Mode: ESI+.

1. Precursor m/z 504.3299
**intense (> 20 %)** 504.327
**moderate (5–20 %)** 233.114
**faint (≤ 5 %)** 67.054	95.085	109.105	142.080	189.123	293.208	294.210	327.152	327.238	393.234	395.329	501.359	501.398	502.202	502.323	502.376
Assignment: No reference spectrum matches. No formula scored well. Fragments with one fitting formula: 95.085 C7H11+, 67.054 C5H7+. Eluted at 6.7 min.

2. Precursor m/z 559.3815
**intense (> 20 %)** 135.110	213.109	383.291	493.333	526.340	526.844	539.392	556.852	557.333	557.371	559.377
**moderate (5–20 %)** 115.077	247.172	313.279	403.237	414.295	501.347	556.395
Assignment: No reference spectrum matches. No formula scored well. Eluted at 6.7 min.

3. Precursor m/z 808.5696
**intense (> 20 %)** 184.074 [C5H15NO4P+]
**moderate (5–20 %)** 104.107 [C5H14NO+]	121.070	124.997	165.128 [C11H17O+]	185.077	193.115	233.080	355.280	406.460	650.438 [C33H65NO9P+]	774.569	790.557 [C42H81NO10P+ (H2O lost)]	791.444	805.481	805.545	806.480	806.498
Assignment: Likely formula C42H82NO11P ([M+H]+, ion C42H83NO11P+). Likely class: Glycerophospholipids. Eluted at 6.5 min.
Structure candidates, most likely first: CCCCCCCCCCCCCCCC(=O)OCC(COP(=O)([O-])OCC[N+](C)(C)C)OC(=O)CCCCCCCC1OOC(CCCCCCCC)O1 as [M+H]+, p=0.45; CCCCCCCCCCCCCCCC(=O)OCC(COP(=O)(O)OCC[N+](C)(C)C)OC(=O)CCCCCCCC1OOOC1CCCCCCCC as [M]+, p=0.05; something else, p=0.50

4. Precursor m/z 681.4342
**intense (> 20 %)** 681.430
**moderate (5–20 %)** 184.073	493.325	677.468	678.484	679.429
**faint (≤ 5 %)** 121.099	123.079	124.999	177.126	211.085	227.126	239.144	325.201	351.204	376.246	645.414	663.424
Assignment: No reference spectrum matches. No formula scored well. Losses from the precursor: H2O to 663.424, 2 H2O to 645.414. Eluted at 6.5 min.

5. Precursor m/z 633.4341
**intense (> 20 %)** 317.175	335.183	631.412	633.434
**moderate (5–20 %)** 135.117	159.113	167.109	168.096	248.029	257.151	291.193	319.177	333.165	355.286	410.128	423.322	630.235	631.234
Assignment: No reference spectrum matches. No formula scored well. Fragments with one fitting formula: 135.117 C10H15+. Eluted at 6.5 min.

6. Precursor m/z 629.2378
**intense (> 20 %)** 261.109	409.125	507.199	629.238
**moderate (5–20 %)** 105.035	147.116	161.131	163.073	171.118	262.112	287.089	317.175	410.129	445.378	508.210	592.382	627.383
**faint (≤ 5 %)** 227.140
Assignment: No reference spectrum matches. No formula scored well. Eluted at 6.6 min.

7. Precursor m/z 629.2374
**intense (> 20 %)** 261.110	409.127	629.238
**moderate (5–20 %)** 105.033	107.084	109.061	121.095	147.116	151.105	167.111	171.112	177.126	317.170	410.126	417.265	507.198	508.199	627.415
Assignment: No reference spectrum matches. No formula scored well. Fragments with one fitting formula: 147.116 C11H15+. Eluted at 6.6 min.

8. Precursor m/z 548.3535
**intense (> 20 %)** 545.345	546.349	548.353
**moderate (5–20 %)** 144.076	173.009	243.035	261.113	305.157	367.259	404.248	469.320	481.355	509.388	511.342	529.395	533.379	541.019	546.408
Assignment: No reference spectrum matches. No formula scored well. Fragments with one fitting formula: 144.076 C5H10N3O2+. Eluted at 6.7 min.

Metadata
Study organism: Homo sapiens
MS platform: maXis
Study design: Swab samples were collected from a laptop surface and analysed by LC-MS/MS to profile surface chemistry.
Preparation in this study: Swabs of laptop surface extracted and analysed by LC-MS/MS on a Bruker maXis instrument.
Sample: setting: laptop surface; reinjection: yes; material: laptop surface swab
Study: laptop v3
